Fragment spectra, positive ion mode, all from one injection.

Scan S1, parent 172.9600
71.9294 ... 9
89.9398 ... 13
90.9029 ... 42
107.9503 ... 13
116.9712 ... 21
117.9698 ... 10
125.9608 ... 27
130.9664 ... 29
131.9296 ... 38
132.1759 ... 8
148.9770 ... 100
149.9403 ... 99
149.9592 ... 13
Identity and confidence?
Reads as inorganic or metal-containing ion. Retention time: 7.6 min.

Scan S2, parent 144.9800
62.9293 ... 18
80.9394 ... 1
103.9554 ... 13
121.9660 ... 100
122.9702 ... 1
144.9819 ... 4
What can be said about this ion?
Reads as inorganic or metal-containing ion. A better scan would help confirm this. Retention time: 7.7 min.

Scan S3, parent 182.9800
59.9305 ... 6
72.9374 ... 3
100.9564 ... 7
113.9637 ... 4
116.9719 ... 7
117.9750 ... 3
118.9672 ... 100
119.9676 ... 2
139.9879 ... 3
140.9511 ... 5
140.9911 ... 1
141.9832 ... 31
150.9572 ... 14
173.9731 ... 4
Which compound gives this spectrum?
Reads as inorganic or metal-containing ion. Retention time: 7.7 min.

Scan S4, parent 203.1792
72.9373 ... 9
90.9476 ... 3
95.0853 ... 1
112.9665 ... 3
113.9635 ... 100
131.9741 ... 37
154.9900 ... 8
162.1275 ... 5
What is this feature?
The ion is C15H23+. A better scan would help confirm this. Some main peaks are unassigned, so the spectrum may be mixed. Retention time: 7.7 min.

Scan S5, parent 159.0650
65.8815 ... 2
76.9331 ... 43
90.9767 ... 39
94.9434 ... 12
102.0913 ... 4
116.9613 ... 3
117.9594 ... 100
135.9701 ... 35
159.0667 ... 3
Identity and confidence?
Reads as inorganic or metal-containing ion. Retention time: 7.8 min.

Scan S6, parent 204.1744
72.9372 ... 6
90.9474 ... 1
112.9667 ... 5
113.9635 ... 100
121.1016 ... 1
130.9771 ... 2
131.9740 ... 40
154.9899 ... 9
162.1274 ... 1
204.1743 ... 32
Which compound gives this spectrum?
Ion formula probably C14H22N+. Another ion of the same compound would help confirm this. Some main peaks are unassigned, so the spectrum may be mixed. Retention time: 7.8 min.

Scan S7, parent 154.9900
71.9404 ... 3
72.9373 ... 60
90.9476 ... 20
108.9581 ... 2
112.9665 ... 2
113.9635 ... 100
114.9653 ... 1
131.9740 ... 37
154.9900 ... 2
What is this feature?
Reads as inorganic or metal-containing ion. Retention time: 7.8 min.

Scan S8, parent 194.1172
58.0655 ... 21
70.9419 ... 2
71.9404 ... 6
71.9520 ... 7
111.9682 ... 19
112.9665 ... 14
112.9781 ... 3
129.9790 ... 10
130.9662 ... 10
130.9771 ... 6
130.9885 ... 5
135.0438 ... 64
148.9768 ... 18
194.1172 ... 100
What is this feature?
Ion C11H16NO2+, likely [M]+ of C11H16NO2; structure open. Retention time: 7.8 min.
Chance of each structure for C11H16NO2 [M]+: 0.53 (4-carboxyphenyl)methyl-trimethylazanium, C[N+](C)(C)Cc1ccc(C(=O)O)cc1 | 0.47 something else
Fragment ions: 58.0655 C3H8N+ | 135.0438 C8H7O2+ | 194.1172 precursor

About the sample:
Organism or sample type: Rattus
Instrument: Q Exactive
Preparation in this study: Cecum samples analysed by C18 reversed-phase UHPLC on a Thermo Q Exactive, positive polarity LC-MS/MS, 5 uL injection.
Material: cecum
Method: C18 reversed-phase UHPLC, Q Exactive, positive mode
Data set: SEED - Rat Cecum
Tags: SEED, CMI, rat, cecum
